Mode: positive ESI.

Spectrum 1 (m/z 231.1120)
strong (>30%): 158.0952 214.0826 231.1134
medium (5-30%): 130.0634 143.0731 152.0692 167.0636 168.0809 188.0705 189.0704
Likely Tetrahydroharman-3-carboxylic acid, CC1NC(C(=O)O)Cc2c1[nH]c1ccccc21 (C13H14N2O2, [M+H]+). Likely class: Harmala alkaloids. This scan alone may not settle the call. It comes off at 1.8 min.
Possible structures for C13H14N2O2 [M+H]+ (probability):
77% Tetrahydroharman-3-carboxylic acid, CC1NC(C(=O)O)Cc2c1[nH]c1ccccc21
23% other
Peak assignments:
143.0731 C10H9N+•
152.0692 C8H10NO2+
158.0952 C11H12N+
168.0809 C12H10N+
188.0705 C11H10NO2+
231.1134 precursor

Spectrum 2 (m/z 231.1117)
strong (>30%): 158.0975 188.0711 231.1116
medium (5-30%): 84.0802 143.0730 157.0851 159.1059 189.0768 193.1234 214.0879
Ion formula C13H15N2O2+; adduct and structure open. It comes off at 1.8 min.

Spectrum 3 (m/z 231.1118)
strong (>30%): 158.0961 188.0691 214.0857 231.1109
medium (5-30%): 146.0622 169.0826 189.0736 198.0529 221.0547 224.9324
Likely Tetrahydroharman-3-carboxylic acid, CC1NC(C(=O)O)Cc2c1[nH]c1ccccc21 (C13H14N2O2, [M+H]+). Likely class: Harmala alkaloids. This scan alone may not settle the call. It comes off at 1.8 min.
Possible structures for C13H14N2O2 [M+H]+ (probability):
77% Tetrahydroharman-3-carboxylic acid, CC1NC(C(=O)O)Cc2c1[nH]c1ccccc21
23% other
Peak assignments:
158.0961 C11H12N+
188.0691 C11H10NO2+
214.0857 C13H12NO2+
231.1109 precursor

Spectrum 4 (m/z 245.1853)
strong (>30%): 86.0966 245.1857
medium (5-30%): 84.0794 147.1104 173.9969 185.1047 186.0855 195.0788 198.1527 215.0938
C12H25N2O3+; most likely C12H24N2O3 as [M+H]+. No structure assigned. It comes off at 1.7 min.
Peak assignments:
84.0794 C5H10N+
86.0966 C5H12N+
245.1857 precursor

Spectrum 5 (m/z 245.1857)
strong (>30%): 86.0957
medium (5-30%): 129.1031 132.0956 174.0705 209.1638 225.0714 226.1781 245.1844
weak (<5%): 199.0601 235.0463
C12H25N2O3+; most likely C12H24N2O3 as [M+H]+. No structure assigned. Likely class: Carboxylic acids and derivatives. It comes off at 1.7 min.
Possible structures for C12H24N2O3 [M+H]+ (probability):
20% H-Leu-Ile-OH, CCC(C)C(NC(=O)C(N)CC(C)C)C(=O)O
3% Leucylleucine, CC(C)CC(N)C(=O)NC(CC(C)C)C(=O)O
77% other
Peak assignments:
86.0957 C5H12N+
209.1638 C12H21N2O+
245.1844 precursor

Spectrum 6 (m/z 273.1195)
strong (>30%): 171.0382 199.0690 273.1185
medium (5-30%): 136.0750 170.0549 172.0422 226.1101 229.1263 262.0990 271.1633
Low-mass fragments fit 170.0549 C6H8N3O3+. It comes off at 1.6 min.

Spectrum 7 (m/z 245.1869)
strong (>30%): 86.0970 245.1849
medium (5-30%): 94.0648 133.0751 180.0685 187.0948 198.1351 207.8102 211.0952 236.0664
C12H25N2O3+; most likely C12H24N2O3 as [M+H]+. No structure assigned. Likely class: Carboxylic acids and derivatives. This scan alone may not settle the call. It comes off at 1.7 min.
Possible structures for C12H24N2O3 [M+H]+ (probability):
20% Leucylleucine, CC(C)CC(N)C(=O)NC(CC(C)C)C(=O)O
9% H-Leu-Ile-OH, CCC(C)C(NC(=O)C(N)CC(C)C)C(=O)O
71% other
Peak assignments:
86.0970 C5H12N+
94.0648 C6H8N+
133.0751 C8H9N2+
245.1849 precursor

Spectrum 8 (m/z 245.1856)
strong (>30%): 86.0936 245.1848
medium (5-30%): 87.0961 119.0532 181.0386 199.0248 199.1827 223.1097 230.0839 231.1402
Ion formula C12H25N2O3+; adduct and structure open. This scan alone may not settle the call. It comes off at 1.7 min.

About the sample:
Sample origin: Homo sapiens
Instrument: maXis
Extract: methanol-water (1:1)
Method: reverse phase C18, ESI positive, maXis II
Material: feces
Clinical group: healthy
Dataset: twin study
